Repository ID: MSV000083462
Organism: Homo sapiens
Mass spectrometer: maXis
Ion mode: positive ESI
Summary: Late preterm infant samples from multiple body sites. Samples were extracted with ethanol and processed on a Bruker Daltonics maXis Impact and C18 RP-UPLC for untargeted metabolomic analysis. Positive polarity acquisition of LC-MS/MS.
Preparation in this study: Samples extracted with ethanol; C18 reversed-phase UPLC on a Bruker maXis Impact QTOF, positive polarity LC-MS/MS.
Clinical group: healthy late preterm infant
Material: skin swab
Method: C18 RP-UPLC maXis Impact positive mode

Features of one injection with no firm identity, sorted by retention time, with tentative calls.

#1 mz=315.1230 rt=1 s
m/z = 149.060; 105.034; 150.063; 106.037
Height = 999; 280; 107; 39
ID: Fragment formulas: 149.060 C9H9O2+, 105.034 C7H5O+. Tentatively Diethylene glycol dibenzoate, O=C(OCCOCCOC(=O)c1ccccc1)c1ccccc1 (C18H18O5, [M+H]+). (p = 0.56).
Ranked candidates for C18H18O5 [M+H]+: Diethylene glycol dibenzoate, O=C(OCCOCCOC(=O)c1ccccc1)c1ccccc1, p=0.56; other, p=0.44

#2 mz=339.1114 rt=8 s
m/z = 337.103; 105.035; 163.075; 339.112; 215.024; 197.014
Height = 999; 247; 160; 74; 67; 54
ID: Tentatively Diethylene glycol dibenzoate, O=C(OCCOCCOC(=O)c1ccccc1)c1ccccc1 (C18H18O5, [M+Na]+). The selected precursor is its M+2 isotope peak. (p = 0.70)

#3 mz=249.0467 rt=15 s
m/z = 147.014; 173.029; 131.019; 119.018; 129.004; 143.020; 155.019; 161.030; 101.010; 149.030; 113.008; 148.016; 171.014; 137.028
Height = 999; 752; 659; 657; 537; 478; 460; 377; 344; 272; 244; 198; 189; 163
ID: Ranked ion formulas (unconfirmed): C6H9N4O7+ (89% of fragment height). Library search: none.

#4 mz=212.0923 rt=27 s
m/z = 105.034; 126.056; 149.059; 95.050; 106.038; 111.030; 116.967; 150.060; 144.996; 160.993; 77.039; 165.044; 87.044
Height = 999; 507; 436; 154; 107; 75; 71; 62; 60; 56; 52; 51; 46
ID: The ion is C10H14NO4+. This scan alone may not settle the call. (p = 0.98)

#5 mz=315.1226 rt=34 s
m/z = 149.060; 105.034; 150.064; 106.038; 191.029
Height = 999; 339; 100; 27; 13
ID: Fragment formulas: 149.060 C9H9O2+, 105.034 C7H5O+. Tentatively Diethylene glycol dibenzoate, O=C(OCCOCCOC(=O)c1ccccc1)c1ccccc1 (C18H18O5, [M+H]+). (p = 0.56).
Ranked candidates for C18H18O5 [M+H]+: Diethylene glycol dibenzoate, O=C(OCCOCCOC(=O)c1ccccc1)c1ccccc1, p=0.56; other, p=0.44

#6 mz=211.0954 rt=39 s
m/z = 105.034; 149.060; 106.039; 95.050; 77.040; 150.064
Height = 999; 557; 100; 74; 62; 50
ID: Assigned ions: 149.060 C9H9O2+, 105.034 C7H5O+, 95.050 C6H7O+. [M+H]+ of C11H14O4, probably 2-(2-Hydroxyethoxy)ethyl benzoate, O=C(OCCOCCO)c1ccccc1. Class: Benzene and substituted derivatives. (p = 0.75).
Ranked candidates for C11H14O4 [M+H]+: 2-(2-Hydroxyethoxy)ethyl benzoate, O=C(OCCOCCO)c1ccccc1, p=0.75; other, p=0.25

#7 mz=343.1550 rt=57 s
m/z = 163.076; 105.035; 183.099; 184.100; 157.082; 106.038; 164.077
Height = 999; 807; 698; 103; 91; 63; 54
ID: Fragment formulas: 163.076 C10H11O2+, 105.035 C7H5O+. Tentatively Di(propylene glycol) dibenzoate, CC(COCC(C)OC(=O)c1ccccc1)OC(=O)c1ccccc1 or a related isomer (C20H22O5, [M+H]+). (p = 0.62).
Ranked candidates for C20H22O5 [M+H]+: Di(propylene glycol) dibenzoate, CC(COCC(C)OC(=O)c1ccccc1)OC(=O)c1ccccc1, p=0.31; 2-(2-benzoyloxypropoxy)propyl benzoate, CC(COC(=O)c1ccccc1)OCC(C)OC(=O)c1ccccc1, p=0.20; 3-(3-benzoyloxypropoxy)propyl benzoate, O=C(OCCCOCCCOC(=O)c1ccccc1)c1ccccc1, p=0.10; 3-(2-benzoyloxypropoxy)propyl benzoate, CC(COCCCOC(=O)c1ccccc1)OC(=O)c1ccccc1, p=0.04; other, p=0.35

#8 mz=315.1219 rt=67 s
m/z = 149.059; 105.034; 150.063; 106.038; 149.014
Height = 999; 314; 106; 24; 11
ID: [M+H]+ of C18H18O5, probably Diethylene glycol dibenzoate, O=C(OCCOCCOC(=O)c1ccccc1)c1ccccc1. This scan alone may not settle the call. (p = 0.82).
Ranked candidates for C18H18O5 [M+H]+: Diethylene glycol dibenzoate, O=C(OCCOCCOC(=O)c1ccccc1)c1ccccc1, p=0.82; other, p=0.18

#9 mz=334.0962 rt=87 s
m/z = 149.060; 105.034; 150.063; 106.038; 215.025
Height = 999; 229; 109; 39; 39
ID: Formula: undetermined. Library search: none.

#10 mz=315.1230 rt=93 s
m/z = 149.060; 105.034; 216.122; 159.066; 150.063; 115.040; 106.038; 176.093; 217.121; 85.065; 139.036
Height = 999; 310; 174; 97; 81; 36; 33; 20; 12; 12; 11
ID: Peaks explained: 149.060 C9H9O2+, 105.034 C7H5O+. Tentatively Diethylene glycol dibenzoate, O=C(OCCOCCOC(=O)c1ccccc1)c1ccccc1 (C18H18O5, [M+H]+). (p = 0.55).
Ranked candidates for C18H18O5 [M+H]+: Diethylene glycol dibenzoate, O=C(OCCOCCOC(=O)c1ccccc1)c1ccccc1, p=0.55; other, p=0.45

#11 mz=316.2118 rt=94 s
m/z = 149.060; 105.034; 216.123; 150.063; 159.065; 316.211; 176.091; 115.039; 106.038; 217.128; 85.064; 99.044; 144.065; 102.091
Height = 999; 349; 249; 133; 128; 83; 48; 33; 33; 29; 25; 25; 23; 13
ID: Tentatively COC(=O)CCC(=O)OCCN1C(C)(C)CC(O)CC1(C)C or a related isomer (C16H29NO5, [M+H]+). This scan alone may not settle the call. (p = 0.52).
Ranked candidates for C16H29NO5 [M+H]+: COC(=O)CCC(=O)OCCN1C(C)(C)CC(O)CC1(C)C, p=0.33; C=C(CC(=O)OC)OOCCN1C(C)(C)CC(O)CC1(C)C, p=0.06; COC(=O)CCC(=O)OCCN1C(C)(C)CCC(O)C1(C)C, p=0.04; other, p=0.57

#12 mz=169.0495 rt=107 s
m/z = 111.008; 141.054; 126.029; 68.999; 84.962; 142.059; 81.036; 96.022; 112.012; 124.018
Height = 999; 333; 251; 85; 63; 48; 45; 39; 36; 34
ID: Precursor loses CO to 141.054. [M+H]+ of C8H8O4; probably 2,6-Dimethoxyquinone, COC1=CC(=O)C=C(OC)C1=O or a near isomer. This scan alone may not settle the call. (p = 0.77).
Ranked candidates for C8H8O4 [M+H]+: 2,6-Dimethoxyquinone, COC1=CC(=O)C=C(OC)C1=O, p=0.43; 5,6-dimethoxyfuro[3,2-b]furan, COc1oc2ccoc2c1OC, p=0.05; 1-(3-acetyl-1,4-dioxin-2-yl)ethanone, CC(=O)C1=C(C(C)=O)OC=CO1, p=0.04; other, p=0.48

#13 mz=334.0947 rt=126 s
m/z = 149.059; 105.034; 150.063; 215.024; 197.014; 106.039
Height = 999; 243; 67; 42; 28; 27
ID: Ranked ion formulas (unconfirmed): C15H17N3O4P+ (100% of fragment height). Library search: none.

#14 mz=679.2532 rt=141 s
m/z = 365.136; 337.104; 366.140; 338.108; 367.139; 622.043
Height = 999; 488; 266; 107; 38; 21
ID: Ranked ion formulas (unconfirmed): C40H39O10+ (95% of fragment height). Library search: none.

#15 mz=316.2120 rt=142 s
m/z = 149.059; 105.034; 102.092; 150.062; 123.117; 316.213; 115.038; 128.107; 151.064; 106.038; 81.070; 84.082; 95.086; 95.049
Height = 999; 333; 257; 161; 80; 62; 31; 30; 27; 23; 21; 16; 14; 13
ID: Likely formula C16H29NO5 ([M+H]+, ion C16H30NO5+). This scan alone may not settle the call. (p = 0.84).
Ranked candidates for C16H29NO5 [M+H]+: COC(=O)CCC(=O)OCCN1C(C)(C)CC(O)CC1(C)C, p=0.09; CC1(C)CC(OC(=O)CCCC(=O)O)CC(C)(C)N1CCO (in silico), p=0.03; other, p=0.88

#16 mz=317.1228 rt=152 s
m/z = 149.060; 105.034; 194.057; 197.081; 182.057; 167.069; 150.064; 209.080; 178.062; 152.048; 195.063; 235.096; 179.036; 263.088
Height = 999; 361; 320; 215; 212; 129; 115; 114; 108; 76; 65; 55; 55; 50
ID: Tentatively Diethylene glycol dibenzoate, O=C(OCCOCCOC(=O)c1ccccc1)c1ccccc1 (C18H18O5, [M+H]+). The selected precursor is its M+2 isotope peak. (p = 0.52)

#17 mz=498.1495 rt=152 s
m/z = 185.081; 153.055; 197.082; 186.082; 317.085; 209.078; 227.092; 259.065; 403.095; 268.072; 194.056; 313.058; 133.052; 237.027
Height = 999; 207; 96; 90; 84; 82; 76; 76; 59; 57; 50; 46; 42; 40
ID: Tentative composition C19H29N3NaO9S+. This ion alone may not settle the call. (p = 0.54)

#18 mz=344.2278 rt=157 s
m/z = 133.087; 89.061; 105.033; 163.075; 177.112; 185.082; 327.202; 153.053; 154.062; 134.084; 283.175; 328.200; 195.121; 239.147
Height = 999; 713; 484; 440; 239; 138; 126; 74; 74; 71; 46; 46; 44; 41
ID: Precursor loses NH3 to 327.202. [M+NH4]+ of C14H30O8, probably heptaethylene glycol, OCCOCCOCCOCCOCCOCCOCCO. Class: Organooxygen compounds. (p = 0.86).
Ranked candidates for C14H30O8 [M+NH4]+: heptaethylene glycol, OCCOCCOCCOCCOCCOCCOCCO, p=0.86; other, p=0.14

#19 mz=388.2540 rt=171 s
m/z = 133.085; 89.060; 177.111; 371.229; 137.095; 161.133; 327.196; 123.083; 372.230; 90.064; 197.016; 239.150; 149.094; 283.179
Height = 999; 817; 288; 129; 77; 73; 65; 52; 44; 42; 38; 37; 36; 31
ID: Precursor loses NH3 to 371.229. Fragments: 371.229 C16H35O9+, 177.111 C8H17O4+, 161.133 C12H17+, 137.095 C9H13O+, 133.085 C6H13O3+, 89.060 C4H9O2+. [M+NH4]+ of C16H34O9, probably Octaethylene glycol, OCCOCCOCCOCCOCCOCCOCCOCCO. Class: Organooxygen compounds. (p = 0.88).
Ranked candidates for C16H34O9 [M+NH4]+: Octaethylene glycol, OCCOCCOCCOCCOCCOCCOCCOCCO, p=0.88; other, p=0.12

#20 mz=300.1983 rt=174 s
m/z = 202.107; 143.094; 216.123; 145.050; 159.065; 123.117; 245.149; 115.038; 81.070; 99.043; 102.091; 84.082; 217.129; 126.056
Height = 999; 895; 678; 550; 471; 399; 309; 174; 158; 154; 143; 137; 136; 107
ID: Fragments with one fitting formula: 84.082 C5H10N+. Formula: undetermined. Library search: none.

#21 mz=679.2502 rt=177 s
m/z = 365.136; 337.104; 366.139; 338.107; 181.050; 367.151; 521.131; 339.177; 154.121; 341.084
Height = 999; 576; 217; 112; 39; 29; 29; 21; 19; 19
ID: Ranked ion formulas (unconfirmed): C29H43O18+ (96% of fragment height). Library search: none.

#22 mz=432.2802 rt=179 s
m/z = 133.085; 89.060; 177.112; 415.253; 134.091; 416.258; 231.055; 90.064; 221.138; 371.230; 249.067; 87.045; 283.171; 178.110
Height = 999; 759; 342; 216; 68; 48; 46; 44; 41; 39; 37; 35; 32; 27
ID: Precursor loses NH3 to 415.253. Fragment formulas: 133.085 C6H13O3+, 89.060 C4H9O2+. [M+NH4]+ of C18H38O10, probably Nonaethylene glycol, OCCOCCOCCOCCOCCOCCOCCOCCOCCO. Class: Organooxygen compounds. (p = 0.87).
Ranked candidates for C18H38O10 [M+NH4]+: Nonaethylene glycol, OCCOCCOCCOCCOCCOCCOCCOCCOCCO, p=0.87; other, p=0.13

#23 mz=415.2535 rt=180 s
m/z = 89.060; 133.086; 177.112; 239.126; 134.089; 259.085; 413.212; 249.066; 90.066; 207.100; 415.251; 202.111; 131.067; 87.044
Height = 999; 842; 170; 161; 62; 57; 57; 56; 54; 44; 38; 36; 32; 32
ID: [M+H]+ of C18H38O10, probably Nonaethylene glycol, OCCOCCOCCOCCOCCOCCOCCOCCOCCO. Class: Organooxygen compounds. (p = 0.78).
Ranked candidates for C18H38O10 [M+H]+: Nonaethylene glycol, OCCOCCOCCOCCOCCOCCOCCOCCOCCO, p=0.78; other, p=0.22

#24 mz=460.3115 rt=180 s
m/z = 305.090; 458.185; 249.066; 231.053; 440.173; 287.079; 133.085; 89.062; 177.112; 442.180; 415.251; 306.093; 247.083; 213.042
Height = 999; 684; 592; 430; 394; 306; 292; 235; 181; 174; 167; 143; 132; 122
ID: Precursor loses C2H7N to 415.251. Tentative composition C20H46NO10+. This scan alone may not settle the call. Some main peaks are unassigned, so the spectrum may be mixed.

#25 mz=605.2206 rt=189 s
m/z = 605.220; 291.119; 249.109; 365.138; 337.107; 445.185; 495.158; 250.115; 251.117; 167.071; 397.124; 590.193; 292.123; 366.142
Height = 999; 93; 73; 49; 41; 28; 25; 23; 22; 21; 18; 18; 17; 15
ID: Likely formula C28H38O13 ([M+Na]+, ion C28H38NaO13+). This scan alone may not settle the call. (p = 0.87)

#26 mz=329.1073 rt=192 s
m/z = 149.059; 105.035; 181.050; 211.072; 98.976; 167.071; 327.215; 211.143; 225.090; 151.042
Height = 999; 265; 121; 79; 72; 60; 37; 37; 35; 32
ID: Ranked ion formulas (unconfirmed): C16H17N4O2S+ (89% of fragment height). The first would be C16H16N4O2S as [M+H]+. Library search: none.

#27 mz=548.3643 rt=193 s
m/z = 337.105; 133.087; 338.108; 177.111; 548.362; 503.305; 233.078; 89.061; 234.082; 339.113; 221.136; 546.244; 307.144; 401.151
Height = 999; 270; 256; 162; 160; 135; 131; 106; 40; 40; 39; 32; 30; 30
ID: Precursor loses C2H7N to 503.305. The ion is C24H54NO12+. This scan alone may not settle the call. Some main peaks are unassigned, so the spectrum may be mixed.

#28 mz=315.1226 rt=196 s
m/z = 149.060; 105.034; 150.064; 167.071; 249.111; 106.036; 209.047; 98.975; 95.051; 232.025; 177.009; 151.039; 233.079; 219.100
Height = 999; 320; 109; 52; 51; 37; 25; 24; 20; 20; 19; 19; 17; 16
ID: Assigned ions: 167.071 C9H11O3+, 149.060 C9H9O2+, 105.034 C7H5O+. Tentatively Diethylene glycol dibenzoate, O=C(OCCOCCOC(=O)c1ccccc1)c1ccccc1 (C18H18O5, [M+H]+). (p = 0.55).
Ranked candidates for C18H18O5 [M+H]+: Diethylene glycol dibenzoate, O=C(OCCOCCOC(=O)c1ccccc1)c1ccccc1, p=0.55; other, p=0.45

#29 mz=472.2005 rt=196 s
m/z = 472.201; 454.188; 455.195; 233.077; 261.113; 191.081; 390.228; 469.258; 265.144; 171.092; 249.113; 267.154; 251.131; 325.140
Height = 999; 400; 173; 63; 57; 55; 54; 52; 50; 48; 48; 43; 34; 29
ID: Precursor loses H2O to 454.188. Formula: undetermined. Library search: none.
